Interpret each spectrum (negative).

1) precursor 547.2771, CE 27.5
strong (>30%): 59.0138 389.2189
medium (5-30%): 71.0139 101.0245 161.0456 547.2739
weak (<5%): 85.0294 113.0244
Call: Candidate ion formulas, none certain: C26H43O12- (score 0.79, explains 92%); C27H39N4O8- (score 0.17, explains 94%). If C26H43O12-: fragments: 389.2189 C19H33O8-, 161.0456 C6H9O5-, 113.0244 C5H5O3-, 101.0245 C4H5O3-, 85.0294 C4H5O2-, 71.0139 C3H3O2-, 59.0138 C2H3O2-. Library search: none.

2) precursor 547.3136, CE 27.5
strong (>30%): 251.2018 [C16H27O2-]
medium (5-30%): 59.0138 [C2H3O2-] 253.0934 [C9H17O8-]
weak (<5%): 487.2920 [C25H43O9-]
Call: Tentative composition C27H47O11-. Estimated probability 0.72.

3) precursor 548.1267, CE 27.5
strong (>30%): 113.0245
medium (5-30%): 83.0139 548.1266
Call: Candidate ion formulas, none certain: C21H26NO16- (score 0.72, explains 100%); C32H23NO6P- (score 0.19, explains 100%). Top candidate: [M-H]- of C21H27NO16. If C21H26NO16-: main product ions: 113.0245 C5H5O3-, 83.0139 C4H3O2-. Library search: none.

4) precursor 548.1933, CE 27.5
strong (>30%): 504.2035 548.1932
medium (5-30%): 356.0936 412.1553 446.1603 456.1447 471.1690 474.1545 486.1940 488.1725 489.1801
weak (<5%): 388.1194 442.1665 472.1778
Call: Mass differences fit CO2 to 504.2035, C2H4O2 to 488.1725. Candidate ion formulas, none certain: C30H30NO9- (score 0.70, explains 97%). If C30H30NO9-: peaks explained: 504.2035 C29H30NO7-, 488.1725 C28H26NO7-, 486.1940 C29H28NO6-, 474.1545 C27H24NO7-, 472.1778 C28H26NO6-, 456.1447 C27H22NO6-, 446.1603 C26H24NO6-, 442.1665 C27H24NO5-, 412.1553 C26H22NO4-, 388.1194 C23H18NO5-, 356.0936 C22H14NO4-. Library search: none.

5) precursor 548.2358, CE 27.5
strong (>30%): 61.9883
weak (<5%): 59.0138 [C2H3O2-]
Call: Tentative composition C24H38NO13-. Estimated probability 0.57.

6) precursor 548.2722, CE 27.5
strong (>30%): 186.1136 [C9H16NO3-]
medium (5-30%): 125.0971 [C8H13O-]
Call: Tentative composition C25H42NO12-. Estimated probability 0.60.

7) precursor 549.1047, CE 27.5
strong (>30%): 121.0295 [C7H5O2-] 549.1049 [precursor]
medium (5-30%): 165.0194 [C8H5O4-]
weak (<5%): 152.9961 181.0661
Call: Tentatively O=C(O)c1ccc(C(=O)OCCOC(=O)c2ccc(C(=O)OCCOC(=O)c3ccc(C(=O)O)cc3)cc2)cc1 or a related isomer (C28H22O12, [M-H]-). Estimated probability 0.50.
Chance of each structure for C28H22O12 [M-H]-: 0.38 O=C(O)c1ccc(C(=O)OCCOC(=O)c2ccc(C(=O)OCCOC(=O)c3ccc(C(=O)O)cc3)cc2)cc1; 0.62 other

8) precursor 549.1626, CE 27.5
strong (>30%): 113.0244 [C5H5O3-] 178.0274 [C9H6O4-•] 181.0508 [C9H9O4-] 191.0355 [C10H7O4-] 193.0507 [C10H9O4-] 549.1620 [precursor]
medium (5-30%): 163.0397 [C9H7O3-] 175.0401 [C10H7O3-] 176.0111 190.0273 [C10H6O4-•] 191.0715 [C11H11O3-] 205.0506 [C11H9O4-] 235.0608 [C12H11O5-] 387.1460 [C21H23O7-]
Call: Tentative composition C26H29O13-. Estimated probability 0.63.
Chance of each structure for C26H30O13 [M-H]-: 0.08 C=C1C(O)CC2C(C(=O)O)=COC(OC3OC(CO)C(O)C(O)C3OC(=O)C=Cc3ccc(O)c(OC)c3)C12; 0.06 C=C1C(O)CC2C(C(=O)O)=COC(OC3OC(COC(=O)C=Cc4ccc(O)c(OC)c4)C(O)C(O)C3O)C12; 0.86 other

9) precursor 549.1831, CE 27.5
strong (>30%): 109.0295 [C6H5O2-] 153.0193 [C7H5O4-]
Call: Tentative composition C23H33O15-. Estimated probability 0.85.

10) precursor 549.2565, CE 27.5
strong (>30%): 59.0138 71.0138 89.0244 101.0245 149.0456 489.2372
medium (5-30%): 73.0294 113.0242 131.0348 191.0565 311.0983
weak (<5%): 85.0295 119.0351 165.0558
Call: Mass differences fit C2H4O2 to 489.2372. Small ions: 113.0242 C5H5O3-, 101.0245 C4H5O3-, 89.0244 C3H5O3-, 73.0294 C3H5O2-, 71.0138 C3H3O2-, 59.0138 C2H3O2-. Candidate ion formulas, none certain: C26H37N4O9- (score 0.17, explains 90%); C26H45O8S2- (score 0.15, explains 88%). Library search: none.

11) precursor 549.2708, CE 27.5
strong (>30%): 203.1077 [C13H15O2-] 342.2210 [C22H30O3-•] 343.2278 [C22H31O3-] 549.2703 [precursor]
medium (5-30%): 190.0998 274.1580
weak (<5%): 188.0843 216.1155 259.1718 313.2173 325.2185 [C22H29O2-] 328.2062 343.1856 505.2791 [C28H41O8-]
Call: Likely formula C29H42O10 ([M-H]-, ion C29H41O10-). Estimated probability 0.84.

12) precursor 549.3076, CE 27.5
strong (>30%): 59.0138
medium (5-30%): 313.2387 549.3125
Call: Candidate ion formulas, none certain: C30H45O9- (score 0.85, explains 70%). Top candidate: [M-H]- of C30H46O9. If C30H45O9-: fragments: 313.2387 C18H33O4-, 59.0138 C2H3O2-. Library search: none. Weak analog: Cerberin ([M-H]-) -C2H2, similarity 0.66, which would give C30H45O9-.

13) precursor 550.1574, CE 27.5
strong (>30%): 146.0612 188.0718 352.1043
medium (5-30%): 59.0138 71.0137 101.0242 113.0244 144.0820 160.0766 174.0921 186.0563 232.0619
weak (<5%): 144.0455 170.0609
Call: Candidate ion formulas, none certain: C25H28NO13- (score 0.80, explains 100%); C26H32NO8S2- (score 0.12, explains 100%). Top candidate: [M-H]- of C25H29NO13. If C25H28NO13-: assigned ions: 352.1043 C16H18NO8-, 232.0619 C12H10NO4-, 188.0718 C11H10NO2-, 186.0563 C11H8NO2-, 174.0921 C11H12NO-, 170.0609 C11H8NO-, 160.0766 C10H10NO-, 146.0612 C9H8NO-, 144.0820 C10H10N-, 144.0455 C9H6NO-, 113.0244 C5H5O3-, 101.0242 C4H5O3-, 71.0137 C3H3O2-, 59.0138 C2H3O2-. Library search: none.

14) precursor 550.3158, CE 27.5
strong (>30%): 255.2332 [C16H31O2-] 550.3158 [precursor]
medium (5-30%): 78.9591 [O3P-] 152.9960 [C3H6O5P-]
weak (<5%): 140.0119 196.0379 [C5H11NO5P-]
Call: A weak lead: PE 21:1;O, C26H50NO9P, [M-H]-. Estimated probability 0.63.

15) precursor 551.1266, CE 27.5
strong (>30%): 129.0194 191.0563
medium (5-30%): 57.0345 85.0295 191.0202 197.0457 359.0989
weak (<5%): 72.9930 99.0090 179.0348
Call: Candidate ion formulas, none certain: C21H27O17- (score 0.54, explains 100%); C32H24O7P- (score 0.29, explains 100%); C22H23N4O13- (score 0.10, explains 100%). Top candidate: [M-H]- of C21H28O17. If C21H27O17-: main product ions: 359.0989 C15H19O10-, 197.0457 C9H9O5-, 191.0563 C7H11O6-, 191.0202 C6H7O7-, 179.0348 C9H7O4-, 129.0194 C5H5O4-, 99.0090 C4H3O3-, 85.0295 C4H5O2-, 57.0345 C3H5O-. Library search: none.

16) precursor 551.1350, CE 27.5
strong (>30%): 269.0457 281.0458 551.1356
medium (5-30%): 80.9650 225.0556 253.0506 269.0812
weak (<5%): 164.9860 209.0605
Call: Candidate ion formulas, none certain: C24H27N2O11S- (score 0.21, explains 97%). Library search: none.

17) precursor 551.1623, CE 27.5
strong (>30%): 113.0245 [C5H5O3-]
weak (<5%): 78.9590 96.9696
Call: Tentative composition C22H31O16-. Estimated probability 0.76.

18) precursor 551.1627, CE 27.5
strong (>30%): 115.0400 [C5H7O3-] 461.1307 [C19H25O13-] 471.0399 551.1615 [precursor]
medium (5-30%): 59.0139 [C2H3O2-] 71.0137 [C3H3O2-] 85.0295 [C4H5O2-] 97.0295 [C5H5O2-] 101.0246 [C4H5O3-] 113.0246 [C5H5O3-] 113.0612 [C6H9O2-] 262.9656 288.9812 489.0486
Call: Tentative composition C22H31O16-. Estimated probability 0.83.

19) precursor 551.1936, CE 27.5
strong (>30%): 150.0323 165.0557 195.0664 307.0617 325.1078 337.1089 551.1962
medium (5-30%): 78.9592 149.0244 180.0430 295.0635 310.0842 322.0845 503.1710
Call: Candidate ion formulas, none certain: C31H27N4O6- (score 0.12, explains 93%). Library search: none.

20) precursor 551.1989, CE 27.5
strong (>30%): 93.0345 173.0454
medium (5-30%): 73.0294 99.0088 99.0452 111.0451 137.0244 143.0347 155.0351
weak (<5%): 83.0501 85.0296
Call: Candidate ion formulas, none certain: C23H35O15- (score 0.83, explains 98%); C24H31N4O11- (score 0.10, explains 100%). If C23H35O15-: peaks explained: 173.0454 C7H9O5-, 155.0351 C7H7O4-, 143.0347 C6H7O4-, 137.0244 C7H5O3-, 111.0451 C6H7O2-, 99.0452 C5H7O2-, 99.0088 C4H3O3-, 93.0345 C6H5O-, 85.0296 C4H5O2-, 83.0501 C5H7O-, 73.0294 C3H5O2-. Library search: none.

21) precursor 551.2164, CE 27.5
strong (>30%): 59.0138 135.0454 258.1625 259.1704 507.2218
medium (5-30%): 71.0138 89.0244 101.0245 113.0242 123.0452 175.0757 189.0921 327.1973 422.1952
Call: Small ions: 123.0452 C7H7O2-, 113.0242 C5H5O3-, 101.0245 C4H5O3-, 89.0244 C3H5O3-, 71.0138 C3H3O2-, 59.0138 C2H3O2-. No formula scored well. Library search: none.

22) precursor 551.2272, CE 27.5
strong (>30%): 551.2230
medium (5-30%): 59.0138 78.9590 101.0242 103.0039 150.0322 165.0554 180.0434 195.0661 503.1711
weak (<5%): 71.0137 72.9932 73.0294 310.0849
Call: Small ions: 103.0039 C3H3O4-, 101.0242 C4H5O3-, 73.0294 C3H5O2-, 72.9932 C2HO3-, 71.0137 C3H3O2-, 59.0138 C2H3O2-. No formula scored well. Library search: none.

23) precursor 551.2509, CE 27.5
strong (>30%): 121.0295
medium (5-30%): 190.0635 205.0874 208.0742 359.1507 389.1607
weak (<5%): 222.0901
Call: Candidate ion formulas, none certain: C28H39O11- (score 0.63, explains 100%). Top candidate: [M-H]- of C28H40O11. If C28H39O11-: assigned ions: 389.1607 C21H25O7-, 359.1507 C20H23O6-, 205.0874 C12H13O3-, 121.0295 C7H5O2-. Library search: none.

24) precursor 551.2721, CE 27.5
strong (>30%): 59.0138 [C2H3O2-] 507.2817 [C24H43O11-]
medium (5-30%): 71.0137 [C3H3O2-] 75.0087 [C2H3O3-] 85.0294 [C4H5O2-] 89.0245 [C3H5O3-] 101.0242 [C4H5O3-] 113.0244 [C5H5O3-] 145.0873 [C7H13O3-]
weak (<5%): 73.0295 [C3H5O2-] 187.0979 [C9H15O4-]
Call: Likely formula C25H44O13 ([M-H]-, ion C25H43O13-). Estimated probability 0.86.

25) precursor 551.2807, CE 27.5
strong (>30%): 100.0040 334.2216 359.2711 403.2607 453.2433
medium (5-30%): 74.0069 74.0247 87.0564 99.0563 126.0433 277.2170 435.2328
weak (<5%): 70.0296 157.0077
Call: Small ions: 100.0040 C3H2NO3-, 99.0563 C4H7N2O-, 87.0564 C3H7N2O-, 74.0247 C2H4NO2-. Candidate ion formulas, none certain: C28H43N2O7S- (score 0.16, explains 100%). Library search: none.

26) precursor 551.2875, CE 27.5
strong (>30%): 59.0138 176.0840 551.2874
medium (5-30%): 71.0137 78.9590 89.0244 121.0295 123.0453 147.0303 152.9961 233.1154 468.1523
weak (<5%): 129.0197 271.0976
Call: Small ions: 129.0197 C5H5O4-, 123.0453 C7H7O2-, 89.0244 C3H5O3-, 71.0137 C3H3O2-, 59.0138 C2H3O2-. No formula scored well. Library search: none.

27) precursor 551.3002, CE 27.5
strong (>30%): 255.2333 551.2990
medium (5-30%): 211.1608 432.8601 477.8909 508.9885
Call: Candidate ion formulas, none certain: C33H43O7- (score 0.13, explains 42%). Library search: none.

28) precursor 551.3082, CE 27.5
strong (>30%): 59.0138 [C2H3O2-] 551.3082 [precursor]
medium (5-30%): 71.0138 [C3H3O2-] 89.0244 [C3H5O3-] 101.0244 [C4H5O3-] 113.0246 [C5H5O3-] 119.0348 [C4H7O4-] 150.0322 [C8H6O3-•] 176.0115 191.0349 [C10H7O4-] 193.0509 [C10H9O4-] 205.0504 [C11H9O4-] 519.1476
weak (<5%): 175.0402 [C10H7O3-]
Call: Tentative composition C26H47O12-. Estimated probability 0.64.

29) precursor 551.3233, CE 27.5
strong (>30%): 59.0138 [C2H3O2-]
medium (5-30%): 71.0138 [C3H3O2-] 73.0294 [C3H5O2-] 85.0294 [C4H5O2-] 89.0246 [C3H5O3-] 101.0244 [C4H5O3-] 113.0243 [C5H5O3-] 119.0348 [C4H7O4-] 161.0460 [C6H9O5-] 509.3148 551.3255 [precursor]
Call: Tentative composition C30H47O9-. Estimated probability 0.74.

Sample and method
Study organism: Coptis chinensis
Instrument: Q Exactive
Study: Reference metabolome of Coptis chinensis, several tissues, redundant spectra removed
